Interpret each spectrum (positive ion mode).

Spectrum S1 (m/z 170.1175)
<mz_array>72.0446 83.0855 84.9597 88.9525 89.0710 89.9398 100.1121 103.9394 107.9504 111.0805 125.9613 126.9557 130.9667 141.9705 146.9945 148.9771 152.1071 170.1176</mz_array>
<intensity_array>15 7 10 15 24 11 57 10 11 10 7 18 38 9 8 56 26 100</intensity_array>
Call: Tentative composition C9H16NO2+. This scan alone may not settle the call. RT = 17 s

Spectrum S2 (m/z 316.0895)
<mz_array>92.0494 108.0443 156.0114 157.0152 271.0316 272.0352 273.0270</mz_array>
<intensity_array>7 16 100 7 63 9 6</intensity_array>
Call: Losses from the precursor: C2H7N to 271.0316. By mass alone: 108.0443 C6H6NO+, 92.0494 C6H6N+. RT = 149 s

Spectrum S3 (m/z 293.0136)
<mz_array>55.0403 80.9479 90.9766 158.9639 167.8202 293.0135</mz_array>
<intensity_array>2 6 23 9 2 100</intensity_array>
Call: The ion is C9H10N4NaO2S2+. This ion alone may not settle the call. RT = 149 s

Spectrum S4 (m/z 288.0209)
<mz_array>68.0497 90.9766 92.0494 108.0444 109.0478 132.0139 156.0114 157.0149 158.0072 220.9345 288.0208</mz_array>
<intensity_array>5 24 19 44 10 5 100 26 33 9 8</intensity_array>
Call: Tentatively Cc1onc(NS(=O)(=O)c2ccc(N)cc2)c1Cl (C10H10ClN3O3S, [M+H]+). RT = 167 s.
Fragment ions: m/z 288.0208 C10H11ClN3O3S+ precursor; m/z 156.0114 C6H6NO2S+ (loss of C4H5ClN2O); m/z 108.0444 C6H6NO+ (loss of C4H5ClN2O2S); m/z 92.0494 C6H6N+ (loss of C4H5ClN2O3S); m/z 68.0497 C4H6N+
Chance of each structure for C10H10ClN3O3S [M+H]+: Cc1onc(NS(=O)(=O)c2ccc(N)cc2)c1Cl (67%); something else (33%)

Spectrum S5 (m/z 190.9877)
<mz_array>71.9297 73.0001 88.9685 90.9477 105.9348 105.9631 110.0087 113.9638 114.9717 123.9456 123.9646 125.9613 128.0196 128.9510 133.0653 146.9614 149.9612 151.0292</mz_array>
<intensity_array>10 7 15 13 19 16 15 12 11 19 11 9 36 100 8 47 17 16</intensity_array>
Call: Likely inorganic or metal-containing ion. RT = 20 s

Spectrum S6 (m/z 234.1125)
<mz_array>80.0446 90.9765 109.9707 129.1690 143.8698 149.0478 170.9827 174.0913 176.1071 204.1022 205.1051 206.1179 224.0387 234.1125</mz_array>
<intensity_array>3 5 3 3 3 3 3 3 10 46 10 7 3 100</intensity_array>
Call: C13H16NO3+; most likely C13H15NO3 as [M+H]+. No structure assigned. RT = 86 s.
Fragment ions: m/z 234.1125 C13H16NO3+ precursor; m/z 206.1179 C12H16NO2+ (loss of CO); m/z 204.1022 C12H14NO2+ (loss of CH2O); m/z 176.1071 C11H14NO+ (loss of C2H2O2); m/z 174.0913 C11H12NO+ (loss of C2H4O2)

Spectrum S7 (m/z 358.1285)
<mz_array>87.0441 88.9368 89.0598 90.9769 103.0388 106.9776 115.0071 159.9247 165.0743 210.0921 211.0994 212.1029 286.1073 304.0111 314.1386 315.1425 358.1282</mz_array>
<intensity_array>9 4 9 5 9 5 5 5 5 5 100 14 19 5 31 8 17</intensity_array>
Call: Losses from the precursor: CO2 to 314.1386. By mass alone: 103.0388 C4H7O3+, 89.0598 C4H9O2+, 87.0441 C4H7O2+. RT = 134 s

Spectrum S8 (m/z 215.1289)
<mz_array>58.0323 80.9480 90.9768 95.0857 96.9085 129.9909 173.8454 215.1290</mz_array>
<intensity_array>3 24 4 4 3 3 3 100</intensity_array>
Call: Tentative composition C12H15N4+. This ion alone may not settle the call. RT = 34 s

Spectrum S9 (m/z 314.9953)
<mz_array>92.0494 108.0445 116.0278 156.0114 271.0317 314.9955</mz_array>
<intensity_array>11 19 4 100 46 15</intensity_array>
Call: By mass alone: 108.0445 C6H6NO+, 92.0494 C6H6N+. RT = 152 s

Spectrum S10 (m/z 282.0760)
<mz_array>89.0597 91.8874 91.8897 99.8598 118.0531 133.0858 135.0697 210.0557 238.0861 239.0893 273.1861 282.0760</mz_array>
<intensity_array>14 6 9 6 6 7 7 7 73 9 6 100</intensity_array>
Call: C16H12NO4+; most likely C16H11NO4 as [M+H]+. No structure assigned. This scan alone may not settle the call. RT = 51 s.
Fragment ions: m/z 282.0760 C16H12NO4+ precursor; m/z 238.0861 C15H12NO2+ (loss of CO2); m/z 210.0557 C13H8NO2+ (loss of C3H4O2)

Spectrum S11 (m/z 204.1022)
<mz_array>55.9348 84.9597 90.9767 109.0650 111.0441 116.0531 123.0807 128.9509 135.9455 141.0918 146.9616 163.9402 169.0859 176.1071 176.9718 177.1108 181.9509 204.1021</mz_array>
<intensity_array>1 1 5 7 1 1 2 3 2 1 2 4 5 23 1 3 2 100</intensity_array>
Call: Tentative composition C12H14NO2+. RT = 50 s.
Fragment ions: m/z 204.1021 C12H14NO2+ precursor; m/z 176.1071 C11H14NO+ (loss of CO); m/z 123.0807 C8H11O+ (loss of C4H3NO); m/z 111.0441 C6H7O2+ (loss of C6H7N); m/z 109.0650 C7H9O+ (loss of C5H5NO)

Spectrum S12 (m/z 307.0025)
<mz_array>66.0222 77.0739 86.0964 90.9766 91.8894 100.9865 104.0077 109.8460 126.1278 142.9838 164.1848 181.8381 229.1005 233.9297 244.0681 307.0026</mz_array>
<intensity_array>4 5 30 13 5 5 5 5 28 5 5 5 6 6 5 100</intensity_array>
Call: The ion is C10H9ClN4NaO2S+. This ion alone may not settle the call. RT = 167 s

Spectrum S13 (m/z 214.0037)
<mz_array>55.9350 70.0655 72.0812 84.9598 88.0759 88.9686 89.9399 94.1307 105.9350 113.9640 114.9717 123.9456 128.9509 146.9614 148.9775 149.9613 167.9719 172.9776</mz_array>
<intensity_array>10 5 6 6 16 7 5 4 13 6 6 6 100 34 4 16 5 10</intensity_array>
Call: Likely inorganic or metal-containing ion. RT = 19 s

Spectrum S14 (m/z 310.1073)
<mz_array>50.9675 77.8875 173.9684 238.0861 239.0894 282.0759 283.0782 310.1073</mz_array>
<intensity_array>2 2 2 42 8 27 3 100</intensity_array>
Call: Tentative composition C18H16NO4+. RT = 144 s.
Fragment ions: m/z 310.1073 C18H16NO4+ precursor; m/z 282.0759 C16H12NO4+ (loss of C2H4); m/z 238.0861 C15H12NO2+ (loss of C3H4O2)

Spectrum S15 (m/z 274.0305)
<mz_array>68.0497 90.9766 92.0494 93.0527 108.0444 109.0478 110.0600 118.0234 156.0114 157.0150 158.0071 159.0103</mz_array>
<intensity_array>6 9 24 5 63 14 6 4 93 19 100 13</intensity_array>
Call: By mass alone: 108.0444 C6H6NO+, 92.0494 C6H6N+, 68.0497 C4H6N+. RT = 150 s

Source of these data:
Acquired on: Q Exactive
This injection: method: positive mode, Q Exactive; run type: pooled QC
Title: Schizophrenia and aging study
Accession: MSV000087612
